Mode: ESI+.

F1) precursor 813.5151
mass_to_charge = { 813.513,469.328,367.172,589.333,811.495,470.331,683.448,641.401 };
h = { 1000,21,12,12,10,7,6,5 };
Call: Tentatively oligomycin A, CCC1C=CC=CCC(C)C(O)C(C)(O)C(=O)C(C)C(O)C(C)C(=O)C(C)C(O)C(C)C=CC(=O)OC2C(C)C(CC1)OC1(CCC(C)C(CC(C)O)O1)C2C (C45H74O11, [M+Na]+). Likely class: Macrolides and analogues. RT = 11.9 min.
Chance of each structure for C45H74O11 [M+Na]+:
oligomycin A, CCC1C=CC=CCC(C)C(O)C(C)(O)C(=O)C(C)C(O)C(C)C(=O)C(C)C(O)C(C)C=CC(=O)OC2C(C)C(CC1)OC1(CCC(C)C(CC(C)O)O1)C2C: 0.68
other: 0.32

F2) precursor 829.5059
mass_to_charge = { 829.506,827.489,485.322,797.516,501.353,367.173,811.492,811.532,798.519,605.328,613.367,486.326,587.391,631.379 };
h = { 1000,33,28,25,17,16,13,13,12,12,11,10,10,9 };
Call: Tentative composition C45H74NaO12+. RT = 11.4 min.
Annotated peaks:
811.492: C45H72NaO11+
829.506: C45H74NaO12+ (precursor)

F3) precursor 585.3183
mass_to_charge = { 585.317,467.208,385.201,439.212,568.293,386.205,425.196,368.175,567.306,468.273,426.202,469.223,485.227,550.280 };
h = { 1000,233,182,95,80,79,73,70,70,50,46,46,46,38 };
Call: Neutral losses: NH3 to 568.293. Formula candidates: C32H45N2O8+ 0.21; C29H49N2O8S+ 0.18. RT = 2.1 min

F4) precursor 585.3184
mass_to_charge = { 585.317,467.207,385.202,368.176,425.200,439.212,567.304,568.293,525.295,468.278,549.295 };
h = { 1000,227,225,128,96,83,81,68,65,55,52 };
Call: Neutral losses: NH3 to 568.293. Formula candidates: C32H45N2O8+ 0.26. RT = 2.0 min

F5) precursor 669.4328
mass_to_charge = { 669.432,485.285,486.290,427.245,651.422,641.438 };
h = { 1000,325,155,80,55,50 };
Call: Neutral losses: H2O to 651.422, CO to 641.438. Formula candidates: C47H57O3+ 0.12. RT = 11.7 min

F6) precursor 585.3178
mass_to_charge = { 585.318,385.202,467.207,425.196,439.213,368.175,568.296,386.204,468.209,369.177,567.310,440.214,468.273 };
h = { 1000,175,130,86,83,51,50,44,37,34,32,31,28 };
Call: Neutral losses: NH3 to 568.296, H2O to 567.310. Formula candidates: C32H45N2O8+ 0.12. RT = 2.1 min

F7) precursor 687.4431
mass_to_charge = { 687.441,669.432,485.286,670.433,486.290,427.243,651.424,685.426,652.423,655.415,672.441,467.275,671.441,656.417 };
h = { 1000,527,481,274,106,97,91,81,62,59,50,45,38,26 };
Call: Neutral losses: 2 H2O to 651.424. Formula candidates: C47H59O4+ 0.12; C40H64O7P+ 0.12. RT = 10.9 min

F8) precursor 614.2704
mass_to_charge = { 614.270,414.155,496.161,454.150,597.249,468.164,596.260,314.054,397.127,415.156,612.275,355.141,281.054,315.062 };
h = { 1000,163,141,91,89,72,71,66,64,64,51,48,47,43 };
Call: Neutral losses: NH3 to 597.249, H2O to 596.260. Formula candidates: C29H45NO11P+ 0.68; C31H40N3O10+ 0.10. Assuming C29H45NO11P+: peaks explained: 597.249 C29H42O11P+, 596.260 C29H43NO10P+, 468.164 C18H31NO11P+, 454.150 C17H29NO11P+, 414.155 C15H29NO10P+, 397.127 C15H26O10P+, 355.141 C17H23O8+, 315.062 C13H16O7P+. RT = 2.2 min

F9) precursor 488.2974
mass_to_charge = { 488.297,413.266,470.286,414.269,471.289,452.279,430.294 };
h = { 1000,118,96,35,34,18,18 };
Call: Likely glycocholic acid, CC(CCC(=O)NCC(=O)O)C1CCC2C3C(O)CC4CC(O)CCC4(C)C3CC(O)C12C or a close isomer (C26H43NO6, [M+Na]+). Likely class: Steroids and steroid derivatives. RT = 10.0 min.
Chance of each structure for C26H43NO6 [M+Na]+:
glycocholic acid, CC(CCC(=O)NCC(=O)O)C1CCC2C3C(O)CC4CC(O)CCC4(C)C3CC(O)C12C: 0.39
CC(CCC(=O)NCC(=O)O)C1CCC2C3CC(O)C4CC(O)CCC4(C)C3CC(O)C12C: 0.11
CC(CCC(=O)NCC(=O)O)C1CCC2C3(O)CCC4CC(O)CCC4(C)C3CC(O)C12C: 0.05
other: 0.45
Annotated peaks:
413.266: C24H38NaO4+
470.286: C26H41NNaO5+
488.297: C26H43NNaO6+ (precursor)

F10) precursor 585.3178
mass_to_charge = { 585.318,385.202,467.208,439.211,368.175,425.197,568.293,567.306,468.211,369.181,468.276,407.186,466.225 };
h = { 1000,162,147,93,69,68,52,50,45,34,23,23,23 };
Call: Neutral losses: NH3 to 568.293. Formula candidates: C32H45N2O8+ 0.23; C29H49N2O8S+ 0.19. RT = 2.1 min

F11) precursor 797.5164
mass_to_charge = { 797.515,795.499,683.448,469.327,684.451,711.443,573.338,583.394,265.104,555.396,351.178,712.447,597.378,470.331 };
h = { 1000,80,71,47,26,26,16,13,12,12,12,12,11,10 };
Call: Composition C45H74NaO10+; not identified further. Likely class: Macrolides and analogues. RT = 12.3 min.
Annotated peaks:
555.396: C31H55O8+
583.394: C34H56NaO6+
797.515: C45H74NaO10+ (precursor)

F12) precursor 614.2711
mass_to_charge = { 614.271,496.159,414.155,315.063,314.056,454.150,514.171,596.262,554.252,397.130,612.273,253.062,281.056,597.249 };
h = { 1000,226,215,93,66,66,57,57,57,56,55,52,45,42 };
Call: Neutral losses: NH3 to 597.249, H2O to 596.262, C2H4O2 to 554.252. RT = 2.3 min

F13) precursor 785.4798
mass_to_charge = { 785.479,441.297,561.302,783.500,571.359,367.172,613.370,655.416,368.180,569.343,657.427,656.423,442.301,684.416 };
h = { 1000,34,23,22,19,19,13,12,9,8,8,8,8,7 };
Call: C43H70NaO11+; most likely C43H70O11 as [M+Na]+. No structure assigned. RT = 11.5 min.
Chance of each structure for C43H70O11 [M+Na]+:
CC(O)CC1OC2(CCC1C)OC1CCCC=CC=CCC(C)C(O)C(C)(O)C(=O)C(C)C(O)C(C)C(=O)C(C)C(O)C(C)C=CC(=O)OC(C1C)C2C: 0.39
other: 0.61

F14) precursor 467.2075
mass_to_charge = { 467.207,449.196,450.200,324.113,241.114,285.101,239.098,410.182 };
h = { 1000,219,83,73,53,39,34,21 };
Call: Formula candidates: C23H32KN4O4+ 0.78. The first would be C23H32N4O4 as [M+K]+. Assuming C23H32KN4O4+: peaks explained: 449.196 C23H30KN4O3+, 410.182 C21H29KN3O3+, 241.114 C13H18KN2+, 239.098 C13H16KN2+. RT = 2.5 min

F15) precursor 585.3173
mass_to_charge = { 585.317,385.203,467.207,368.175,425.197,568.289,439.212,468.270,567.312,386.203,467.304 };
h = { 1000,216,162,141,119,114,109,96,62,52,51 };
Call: Neutral losses: H2O to 567.312. Formula candidates: C32H45N2O8+ 0.18; C38H41N4O2+ 0.13. RT = 2.0 min

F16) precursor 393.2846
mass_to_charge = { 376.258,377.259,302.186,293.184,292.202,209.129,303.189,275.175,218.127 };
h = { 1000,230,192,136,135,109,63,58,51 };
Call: Tentatively CC(C)(C)C(=O)Nc1cc(NC(=O)C(C)(C)C)cc(NC(=O)C(C)(C)C)c1 (C21H33N3O3, [M+NH4]+). Likely class: Benzene and substituted derivatives. RT = 8.8 min.
Chance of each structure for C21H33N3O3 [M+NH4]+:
CC(C)(C)C(=O)Nc1cc(NC(=O)C(C)(C)C)cc(NC(=O)C(C)(C)C)c1: 0.67
N-[3,5-bis(2-methylbutanoylamino)phenyl]-2-methylbutanamide, CCC(C)C(=O)Nc1cc(NC(=O)C(C)CC)cc(NC(=O)C(C)CC)c1: 0.05
other: 0.28
Annotated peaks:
209.129: C11H17N2O2+
218.127: C12H16N3O+
275.175: C16H23N2O2+
292.202: C16H26N3O2+
293.184: C16H25N2O3+
376.258: C21H34N3O3+

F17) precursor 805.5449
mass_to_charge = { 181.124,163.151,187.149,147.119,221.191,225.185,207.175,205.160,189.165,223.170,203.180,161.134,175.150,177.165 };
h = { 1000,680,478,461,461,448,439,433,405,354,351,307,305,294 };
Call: Tentatively Oligomycin F, CCC(O)CC1OC2(CCC1C)OC1CCC(CC)C=CC=CCC(C)C(O)C(C)(O)C(=O)C(C)C(O)C(C)C(=O)C(C)C(O)C(C)C=CC(=O)OC(C1C)C2C or a related isomer (C46H76O11, [M+H]+). RT = 11.9 min.
Chance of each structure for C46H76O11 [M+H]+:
Oligomycin F, CCC(O)CC1OC2(CCC1C)OC1CCC(CC)C=CC=CCC(C)C(O)C(C)(O)C(=O)C(C)C(O)C(C)C(=O)C(C)C(O)C(C)C=CC(=O)OC(C1C)C2C: 0.23
44-Homooligomycin A, CCC1C=CC=CCC(C)C(O)C(C)(O)C(=O)C(C)C(O)C(C)C(=O)C(C)C(O)C(C)C=CC(=O)OC2C(C)C(CC1)OC1(CCC(C)C(CC(C)O)O1)C2CC: 0.23
CCC1C=CC=CCC(C)C(O)C(C)(O)C(=O)C(C)C(O)C(C)C(=O)C(C)C(O)C(C)C=CC(=O)OC2C(C)C(CC1)OC1(CCC(C)C(CC(C)(C)O)O1)C2C: 0.14
other: 0.40
Annotated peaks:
147.119: C11H15+
161.134: C12H17+
163.151: C12H19+
175.150: C13H19+
177.165: C13H21+
181.124: C11H17O2+
187.149: C14H19+
189.165: C14H21+
203.180: C15H23+
205.160: C14H21O+
207.175: C14H23O+
221.191: C15H25O+
223.170: C14H23O2+
225.185: C14H25O2+

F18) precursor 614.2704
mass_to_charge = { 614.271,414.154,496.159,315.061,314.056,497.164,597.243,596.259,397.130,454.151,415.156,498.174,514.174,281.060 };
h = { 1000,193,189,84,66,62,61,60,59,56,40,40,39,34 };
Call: Neutral losses: NH3 to 597.243, H2O to 596.259. Formula candidates: C31H40N3O10+ 0.33. RT = 2.3 min

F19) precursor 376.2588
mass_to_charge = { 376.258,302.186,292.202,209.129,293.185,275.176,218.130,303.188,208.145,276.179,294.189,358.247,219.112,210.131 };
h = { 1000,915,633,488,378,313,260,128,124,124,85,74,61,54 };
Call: Likely CC(C)(C)C(=O)Nc1cc(NC(=O)C(C)(C)C)cc(NC(=O)C(C)(C)C)c1 (C21H33N3O3, [M+H]+). Likely class: Benzene and substituted derivatives. RT = 8.8 min.
Chance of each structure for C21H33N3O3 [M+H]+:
CC(C)(C)C(=O)Nc1cc(NC(=O)C(C)(C)C)cc(NC(=O)C(C)(C)C)c1: 0.70
other: 0.30
Annotated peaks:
208.145: C11H18N3O+
209.129: C11H17N2O2+
218.130: C12H16N3O+
219.112: C12H15N2O2+
275.176: C16H23N2O2+
292.202: C16H26N3O2+
293.185: C16H25N2O3+
302.186: C17H24N3O2+
358.247: C21H32N3O2+
376.258: C21H34N3O3+ (precursor)

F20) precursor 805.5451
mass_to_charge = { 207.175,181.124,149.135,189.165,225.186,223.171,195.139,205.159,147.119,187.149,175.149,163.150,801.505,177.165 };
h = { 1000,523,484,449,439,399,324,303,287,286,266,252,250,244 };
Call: Tentatively Oligomycin F, CCC(O)CC1OC2(CCC1C)OC1CCC(CC)C=CC=CCC(C)C(O)C(C)(O)C(=O)C(C)C(O)C(C)C(=O)C(C)C(O)C(C)C=CC(=O)OC(C1C)C2C or a related isomer (C46H76O11, [M+H]+). Likely class: Macrolides and analogues. RT = 12.0 min.
Chance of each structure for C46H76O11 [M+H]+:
Oligomycin F, CCC(O)CC1OC2(CCC1C)OC1CCC(CC)C=CC=CCC(C)C(O)C(C)(O)C(=O)C(C)C(O)C(C)C(=O)C(C)C(O)C(C)C=CC(=O)OC(C1C)C2C: 0.34
44-Homooligomycin A, CCC1C=CC=CCC(C)C(O)C(C)(O)C(=O)C(C)C(O)C(C)C(=O)C(C)C(O)C(C)C=CC(=O)OC2C(C)C(CC1)OC1(CCC(C)C(CC(C)O)O1)C2CC: 0.23
CCC1C=CC=CCC(C)C(O)C(C)(O)C(=O)C(C)C(O)C(C)C(=O)C(C)C(O)C(C)C=CC(=O)OC2C(C)C(CC1)OC1(CCC(C)C(CC(C)(C)O)O1)C2C: 0.15
other: 0.28
Annotated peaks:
147.119: C11H15+
149.135: C11H17+
163.150: C12H19+
175.149: C13H19+
177.165: C13H21+
181.124: C11H17O2+
187.149: C14H19+
189.165: C14H21+
195.139: C12H19O2+
205.159: C14H21O+
207.175: C14H23O+
223.171: C14H23O2+
225.186: C14H25O2+

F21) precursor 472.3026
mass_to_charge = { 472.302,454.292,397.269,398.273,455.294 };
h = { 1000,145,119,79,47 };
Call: Tentatively glycodeoxycholic acid, CC(CCC(=O)NCC(=O)O)C1CCC2C3CCC4CC(O)CCC4(C)C3CC(O)C12C (C26H43NO5, [M+Na]+). RT = 10.8 min.
Chance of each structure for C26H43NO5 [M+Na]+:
glycodeoxycholic acid, CC(CCC(=O)NCC(=O)O)C1CCC2C3CCC4CC(O)CCC4(C)C3CC(O)C12C: 0.68
Glycoursodeoxycholic acid, CC(CCC(=O)NCC(=O)O)C1CCC2C3C(O)CC4CC(O)CCC4(C)C3CCC12C: 0.04
Glycohyodeoxycholic acid, CC(CCC(=O)NCC(=O)O)C1CCC2C3CC(O)C4CC(O)CCC4(C)C3CCC12C: 0.04
other: 0.24
Annotated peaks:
397.269: C24H38NaO3+
398.273: C25H36NO3+
454.292: C26H41NNaO4+
472.302: C26H43NNaO5+ (precursor)

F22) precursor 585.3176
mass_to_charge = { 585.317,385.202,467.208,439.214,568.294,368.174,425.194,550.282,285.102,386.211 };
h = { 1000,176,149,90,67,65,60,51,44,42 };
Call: Neutral losses: NH3 to 568.294, H2O + NH3 to 550.282. Formula candidates: C38H41N4O2+ 0.22. RT = 2.0 min

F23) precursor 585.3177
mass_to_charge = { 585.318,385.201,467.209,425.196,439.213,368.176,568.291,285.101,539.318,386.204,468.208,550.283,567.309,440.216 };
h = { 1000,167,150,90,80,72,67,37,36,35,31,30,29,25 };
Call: Neutral losses: NH3 to 568.291, H2O to 567.309, H2O + NH3 to 550.283, CH2O2 to 539.318. Formula candidates: C38H41N4O2+ 0.31; C32H45N2O8+ 0.18. RT = 2.2 min

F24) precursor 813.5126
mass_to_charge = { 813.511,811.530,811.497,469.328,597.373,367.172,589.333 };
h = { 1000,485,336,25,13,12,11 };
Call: Composition C45H74NaO11+; not identified further. This scan alone may not settle the call. RT = 12.2 min

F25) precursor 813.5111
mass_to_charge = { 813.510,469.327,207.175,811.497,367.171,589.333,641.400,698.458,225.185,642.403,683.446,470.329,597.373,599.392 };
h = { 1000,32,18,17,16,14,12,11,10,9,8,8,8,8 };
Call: Tentatively oligomycin A, CCC1C=CC=CCC(C)C(O)C(C)(O)C(=O)C(C)C(O)C(C)C(=O)C(C)C(O)C(C)C=CC(=O)OC2C(C)C(CC1)OC1(CCC(C)C(CC(C)O)O1)C2C (C45H74O11, [M+Na]+). Likely class: Macrolides and analogues. RT = 11.7 min.
Chance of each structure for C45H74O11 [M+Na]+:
oligomycin A, CCC1C=CC=CCC(C)C(O)C(C)(O)C(=O)C(C)C(O)C(C)C(=O)C(C)C(O)C(C)C=CC(=O)OC2C(C)C(CC1)OC1(CCC(C)C(CC(C)O)O1)C2C: 0.58
CCC1C=CC=CCC(C)C(O)C(C)(O)C(=O)C(C)C(O)C(C)C(=O)C(C)C(O)C(C)C=CC(=O)OC2C(C)C(CC1)OC1(CCCC(CC(C)O)O1)C2CC: 0.04
CCC1C2CCC(C)C=CC=CCC(C)C(O)C(C)(O)C(=O)C(C)C(O)C(C)C(=O)C(C)C(O)C(C)C=CC(=O)OC1C(C)C1(CCC(C)C(CC(C)O)O1)O2: 0.03
other: 0.35
Annotated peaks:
469.327: C28H46NaO4+
597.373: C34H54NaO7+
813.510: C45H74NaO11+ (precursor)

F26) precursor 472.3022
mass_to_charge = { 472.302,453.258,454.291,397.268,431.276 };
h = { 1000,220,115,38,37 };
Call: Tentative composition C26H43NNaO5+. RT = 10.6 min

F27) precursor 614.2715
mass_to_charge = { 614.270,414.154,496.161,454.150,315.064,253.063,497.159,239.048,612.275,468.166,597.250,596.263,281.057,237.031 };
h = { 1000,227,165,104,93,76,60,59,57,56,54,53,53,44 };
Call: Neutral losses: NH3 to 597.250, H2O to 596.263. Formula candidates: C29H45NO11P+ 0.57. Assuming C29H45NO11P+: fragment formulas: 597.250 C29H42O11P+, 596.263 C29H43NO10P+, 497.159 C23H30O10P+, 468.166 C18H31NO11P+, 454.150 C17H29NO11P+, 414.154 C15H29NO10P+, 281.057 C13H14O5P+, 237.031 C11H10O4P+. RT = 2.3 min

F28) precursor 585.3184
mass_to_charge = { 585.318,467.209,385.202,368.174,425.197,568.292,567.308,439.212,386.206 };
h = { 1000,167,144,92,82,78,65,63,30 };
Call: Neutral losses: NH3 to 568.292, H2O to 567.308. Formula candidates: C38H41N4O2+ 0.40; C32H45N2O8+ 0.21; C36H42N4NaO2+ 0.11. RT = 2.2 min

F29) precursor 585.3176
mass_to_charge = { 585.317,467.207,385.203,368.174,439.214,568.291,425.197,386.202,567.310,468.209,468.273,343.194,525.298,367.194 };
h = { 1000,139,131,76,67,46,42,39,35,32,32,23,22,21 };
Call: Neutral losses: NH3 to 568.291, H2O to 567.310, C2H4O2 to 525.298. Formula candidates: C32H45N2O8+ 0.28; C29H49N2O8S+ 0.18; C38H41N4O2+ 0.17. RT = 2.1 min

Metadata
Organism or sample type: Streptomyces
MS platform: Bruker maXis ESI Quadrupole TOF
Preparation in this study: Strains grown on YPM agar up to 14 days; agar cores extracted with MeOH, SPE (Evolute ABN), C18 UPLC with water/MeOH 0.1% formic acid gradient, Bruker maXis Q-TOF positive ESI, m/z 150-1550.
This injection: material: agar culture extract; medium: YPM agar; extract: methanol, solid phase extraction
Keywords: Streptomyces, Insect-associated
